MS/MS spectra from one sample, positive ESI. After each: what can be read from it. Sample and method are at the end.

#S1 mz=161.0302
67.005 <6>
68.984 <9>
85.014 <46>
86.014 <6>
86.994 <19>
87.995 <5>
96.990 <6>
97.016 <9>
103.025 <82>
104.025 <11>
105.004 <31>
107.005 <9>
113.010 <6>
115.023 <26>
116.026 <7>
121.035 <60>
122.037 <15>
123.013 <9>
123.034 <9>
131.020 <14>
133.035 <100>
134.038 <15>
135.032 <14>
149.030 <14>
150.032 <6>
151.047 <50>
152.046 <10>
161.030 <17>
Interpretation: Likely magnesium adduct ion: MgC4H9O5+. It comes off at 0.2 min.

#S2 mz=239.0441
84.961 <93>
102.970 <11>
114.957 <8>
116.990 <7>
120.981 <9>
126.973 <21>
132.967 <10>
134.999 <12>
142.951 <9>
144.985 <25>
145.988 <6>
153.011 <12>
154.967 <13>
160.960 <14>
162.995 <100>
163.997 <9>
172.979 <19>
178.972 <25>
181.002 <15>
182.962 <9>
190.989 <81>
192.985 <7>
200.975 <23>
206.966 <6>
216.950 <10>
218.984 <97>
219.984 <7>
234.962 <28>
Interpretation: Likely inorganic or metal-containing ion. It comes off at 0.2 min.

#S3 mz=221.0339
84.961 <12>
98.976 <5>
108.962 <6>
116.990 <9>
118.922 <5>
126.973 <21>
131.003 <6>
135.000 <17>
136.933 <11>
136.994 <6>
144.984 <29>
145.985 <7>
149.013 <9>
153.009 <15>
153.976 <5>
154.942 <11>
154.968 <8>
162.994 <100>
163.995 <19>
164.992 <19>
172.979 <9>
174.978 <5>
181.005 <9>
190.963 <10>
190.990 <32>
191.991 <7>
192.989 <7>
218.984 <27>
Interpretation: Likely calcium adduct ion: CaC7H12NO3Na+. It comes off at 0.2 min.

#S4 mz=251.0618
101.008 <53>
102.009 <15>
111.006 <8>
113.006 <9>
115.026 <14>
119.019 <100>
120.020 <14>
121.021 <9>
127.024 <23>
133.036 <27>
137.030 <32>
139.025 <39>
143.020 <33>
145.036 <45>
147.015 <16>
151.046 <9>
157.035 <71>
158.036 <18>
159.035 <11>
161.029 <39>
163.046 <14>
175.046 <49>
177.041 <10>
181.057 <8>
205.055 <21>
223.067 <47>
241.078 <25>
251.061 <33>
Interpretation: Mass differences fit CO to 223.067, C5H8O4 to 119.019. It comes off at 0.2 min.

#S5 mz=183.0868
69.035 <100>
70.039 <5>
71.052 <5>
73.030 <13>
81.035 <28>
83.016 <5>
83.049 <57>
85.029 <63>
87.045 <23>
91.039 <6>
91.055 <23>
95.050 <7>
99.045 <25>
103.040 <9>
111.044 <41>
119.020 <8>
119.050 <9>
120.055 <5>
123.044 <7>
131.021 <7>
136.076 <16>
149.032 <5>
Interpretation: Ion formula C6H15O6+; adduct and structure open. This scan alone may not settle the call. It comes off at 0.3 min.

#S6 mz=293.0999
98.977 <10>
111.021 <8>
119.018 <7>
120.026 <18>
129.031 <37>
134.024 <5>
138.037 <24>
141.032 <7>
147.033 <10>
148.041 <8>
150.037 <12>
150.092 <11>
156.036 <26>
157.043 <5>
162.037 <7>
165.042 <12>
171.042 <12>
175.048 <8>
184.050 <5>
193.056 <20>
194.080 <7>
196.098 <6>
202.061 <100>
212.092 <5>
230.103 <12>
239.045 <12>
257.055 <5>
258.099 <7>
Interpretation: By mass alone: 150.092 C9H12NO+. It comes off at 0.3 min.

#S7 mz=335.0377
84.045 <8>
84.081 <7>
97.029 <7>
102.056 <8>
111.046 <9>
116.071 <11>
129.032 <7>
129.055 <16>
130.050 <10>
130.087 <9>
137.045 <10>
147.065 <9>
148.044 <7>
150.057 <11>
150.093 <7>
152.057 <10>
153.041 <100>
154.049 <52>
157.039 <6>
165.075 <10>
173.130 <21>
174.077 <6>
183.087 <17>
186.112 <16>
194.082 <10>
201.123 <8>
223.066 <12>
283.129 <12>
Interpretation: By mass alone: 174.077 C7H12NO4+, 129.055 C6H9O3+, 116.071 C5H10NO2+, 102.056 C4H8NO2+, 97.029 C5H5O2+, 84.081 C5H10N+, 84.045 C4H6NO+. It comes off at 0.3 min.

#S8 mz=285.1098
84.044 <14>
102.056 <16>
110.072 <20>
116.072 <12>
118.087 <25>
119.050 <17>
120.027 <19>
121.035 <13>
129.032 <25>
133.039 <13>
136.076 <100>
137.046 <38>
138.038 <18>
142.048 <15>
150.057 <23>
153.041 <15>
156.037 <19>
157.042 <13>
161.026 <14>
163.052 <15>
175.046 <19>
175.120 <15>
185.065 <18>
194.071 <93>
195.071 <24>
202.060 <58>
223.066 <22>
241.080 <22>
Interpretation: By mass alone: 137.046 C5H5N4O+, 136.076 C8H10NO+, 118.087 C5H12NO2+, 110.072 C5H8N3+, 102.056 C4H8NO2+, 84.044 C4H6NO+. It comes off at 0.3 min.

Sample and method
Source: Malus domestica
Mass spectrometer: maXis
Strain: Ribston Pippin
Material: apple cider
MassIVE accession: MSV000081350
